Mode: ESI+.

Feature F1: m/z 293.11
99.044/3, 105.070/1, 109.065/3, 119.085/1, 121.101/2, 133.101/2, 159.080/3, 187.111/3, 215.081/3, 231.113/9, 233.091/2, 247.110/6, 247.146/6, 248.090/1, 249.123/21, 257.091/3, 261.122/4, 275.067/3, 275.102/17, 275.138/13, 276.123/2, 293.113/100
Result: Small ions: 109.065 C7H9O+, 105.070 C8H9+, 99.044 C5H7O2+. Observed at 1.2 min.

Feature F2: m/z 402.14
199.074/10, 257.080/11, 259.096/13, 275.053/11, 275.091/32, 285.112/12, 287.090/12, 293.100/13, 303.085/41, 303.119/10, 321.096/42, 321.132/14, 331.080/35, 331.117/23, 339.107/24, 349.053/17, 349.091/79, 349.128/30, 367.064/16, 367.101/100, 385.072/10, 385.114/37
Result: Not annotated. Observed at 1.4 min.

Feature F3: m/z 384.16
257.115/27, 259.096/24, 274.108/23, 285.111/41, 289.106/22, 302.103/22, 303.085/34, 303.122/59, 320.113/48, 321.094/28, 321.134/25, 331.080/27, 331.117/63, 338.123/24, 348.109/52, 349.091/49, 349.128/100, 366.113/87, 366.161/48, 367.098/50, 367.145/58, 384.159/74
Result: Reads as metal adduct ion. Observed at 2.9 min.

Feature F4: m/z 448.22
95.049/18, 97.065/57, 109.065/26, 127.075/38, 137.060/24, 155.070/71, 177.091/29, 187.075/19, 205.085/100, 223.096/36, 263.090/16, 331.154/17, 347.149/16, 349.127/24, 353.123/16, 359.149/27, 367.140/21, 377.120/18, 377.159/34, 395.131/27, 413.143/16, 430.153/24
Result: Small ions: 155.070 C8H11O3+, 137.060 C8H9O2+, 127.075 C7H11O2+, 109.065 C7H9O+, 97.065 C6H9O+, 95.049 C6H7O+. Observed at 3.7 min.

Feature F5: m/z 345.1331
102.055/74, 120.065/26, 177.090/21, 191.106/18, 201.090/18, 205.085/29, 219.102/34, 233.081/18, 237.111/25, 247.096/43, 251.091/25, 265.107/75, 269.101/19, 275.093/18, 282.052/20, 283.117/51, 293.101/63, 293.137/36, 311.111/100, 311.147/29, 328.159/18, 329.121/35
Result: Small ions: 120.065 C4H10NO3+, 102.055 C4H8NO2+. Observed at 3.9 min.

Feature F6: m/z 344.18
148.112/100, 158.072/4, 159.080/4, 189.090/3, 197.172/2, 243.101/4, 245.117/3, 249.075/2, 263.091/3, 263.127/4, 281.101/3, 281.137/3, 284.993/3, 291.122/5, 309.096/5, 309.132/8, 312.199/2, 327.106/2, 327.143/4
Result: Small ions: 148.112 C10H14N+. Observed at 4.2 min.

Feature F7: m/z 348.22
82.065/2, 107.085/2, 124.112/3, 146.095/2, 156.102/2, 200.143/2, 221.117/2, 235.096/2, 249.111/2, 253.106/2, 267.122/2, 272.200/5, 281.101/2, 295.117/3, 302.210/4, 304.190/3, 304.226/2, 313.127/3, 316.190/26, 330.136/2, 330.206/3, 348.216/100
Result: Small ions: 156.102 C8H14NO2+, 124.112 C8H14N+, 107.085 C8H11+, 82.065 C5H8N+. Observed at 4.8 min.

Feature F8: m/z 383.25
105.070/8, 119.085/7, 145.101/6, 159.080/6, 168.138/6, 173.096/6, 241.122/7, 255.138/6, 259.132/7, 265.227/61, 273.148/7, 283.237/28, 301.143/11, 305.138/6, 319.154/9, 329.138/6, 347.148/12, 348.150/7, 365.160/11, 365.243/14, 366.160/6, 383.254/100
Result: Small ions: 168.138 C10H18NO+, 119.085 C9H11+, 105.070 C8H9+. Observed at 5.3 min.

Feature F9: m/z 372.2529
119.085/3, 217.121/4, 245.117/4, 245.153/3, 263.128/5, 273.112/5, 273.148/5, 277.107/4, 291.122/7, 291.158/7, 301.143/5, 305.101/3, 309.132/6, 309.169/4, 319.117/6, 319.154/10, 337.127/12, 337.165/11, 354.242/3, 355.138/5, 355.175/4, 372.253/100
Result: Small ions: 119.085 C9H11+. Observed at 5.6 min.

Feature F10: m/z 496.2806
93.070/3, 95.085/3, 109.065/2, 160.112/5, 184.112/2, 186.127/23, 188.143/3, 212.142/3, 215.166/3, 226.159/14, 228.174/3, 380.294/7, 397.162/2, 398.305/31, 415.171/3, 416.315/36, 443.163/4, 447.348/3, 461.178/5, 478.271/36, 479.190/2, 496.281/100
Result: Small ions: 160.112 C11H14N+, 109.065 C7H9O+, 95.085 C7H11+, 93.070 C7H9+. Observed at 5.6 min.

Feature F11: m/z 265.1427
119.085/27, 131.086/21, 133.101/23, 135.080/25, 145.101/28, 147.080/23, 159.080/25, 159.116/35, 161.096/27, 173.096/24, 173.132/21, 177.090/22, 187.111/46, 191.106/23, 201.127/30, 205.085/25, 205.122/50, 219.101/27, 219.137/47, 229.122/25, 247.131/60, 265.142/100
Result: Small ions: 173.132 C13H17+, 159.116 C12H15+, 135.080 C9H11O+, 131.086 C10H11+, 119.085 C9H11+. Observed at 5.6 min.

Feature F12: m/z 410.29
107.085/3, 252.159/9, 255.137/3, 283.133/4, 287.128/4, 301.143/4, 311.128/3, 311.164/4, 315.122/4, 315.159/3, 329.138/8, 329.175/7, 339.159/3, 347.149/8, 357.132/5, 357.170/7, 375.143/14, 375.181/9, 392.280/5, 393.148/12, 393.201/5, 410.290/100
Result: Small ions: 107.085 C8H11+. Observed at 5.8 min.

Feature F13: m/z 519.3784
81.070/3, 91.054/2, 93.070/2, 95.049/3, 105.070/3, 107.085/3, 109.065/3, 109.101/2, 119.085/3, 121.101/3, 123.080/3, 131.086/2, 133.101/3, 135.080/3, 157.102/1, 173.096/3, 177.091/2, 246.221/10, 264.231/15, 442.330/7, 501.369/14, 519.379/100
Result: Small ions: 135.080 C9H11O+, 131.086 C10H11+, 123.080 C8H11O+, 121.101 C9H13+, 119.085 C9H11+, 109.101 C8H13+, 109.065 C7H9O+, 107.085 C8H11+, 105.070 C8H9+, 95.049 C6H7O+, 93.070 C7H9+, 91.054 C7H7+, 81.070 C6H9+. Possible markers: 91.054 (benzyl or tropylium). Observed at 6.9 min.

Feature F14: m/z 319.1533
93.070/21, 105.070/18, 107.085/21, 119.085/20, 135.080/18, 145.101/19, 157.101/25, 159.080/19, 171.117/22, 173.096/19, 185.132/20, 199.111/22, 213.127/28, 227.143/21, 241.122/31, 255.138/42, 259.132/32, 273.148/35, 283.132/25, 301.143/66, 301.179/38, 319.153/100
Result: Small ions: 171.117 C13H15+, 157.101 C12H13+, 135.080 C9H11O+, 119.085 C9H11+, 107.085 C8H11+, 105.070 C8H9+, 93.070 C7H9+. Observed at 7.0 min.

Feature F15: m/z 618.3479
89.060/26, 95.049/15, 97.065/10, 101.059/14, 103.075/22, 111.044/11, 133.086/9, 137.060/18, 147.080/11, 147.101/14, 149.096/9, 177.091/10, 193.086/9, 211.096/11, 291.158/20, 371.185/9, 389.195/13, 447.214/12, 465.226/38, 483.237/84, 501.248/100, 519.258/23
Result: Small ions: 149.096 C10H13O+, 147.101 C7H15O3+, 137.060 C8H9O2+, 111.044 C6H7O2+, 103.075 C5H11O2+, 101.059 C5H9O2+, 97.065 C6H9O+, 95.049 C6H7O+, 89.060 C4H9O2+. Possible markers: 89.060 (polyethylene glycol unit). Observed at 7.1 min.
